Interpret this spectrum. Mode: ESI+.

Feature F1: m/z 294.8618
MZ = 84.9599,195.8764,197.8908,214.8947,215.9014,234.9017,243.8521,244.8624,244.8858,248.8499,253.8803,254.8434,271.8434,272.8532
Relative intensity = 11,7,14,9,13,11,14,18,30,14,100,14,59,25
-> Likely inorganic or metal-containing ion. Eluted at 526 s.

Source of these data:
Source given for the study: environmental samples
Mass spectrometer: Q Exactive
Study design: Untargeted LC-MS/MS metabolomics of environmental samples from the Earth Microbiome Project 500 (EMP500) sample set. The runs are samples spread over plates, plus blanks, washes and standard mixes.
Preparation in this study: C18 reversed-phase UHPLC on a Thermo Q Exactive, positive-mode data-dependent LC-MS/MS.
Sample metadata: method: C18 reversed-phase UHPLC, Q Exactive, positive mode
Project: EMP 500 Metabolomics
Accession: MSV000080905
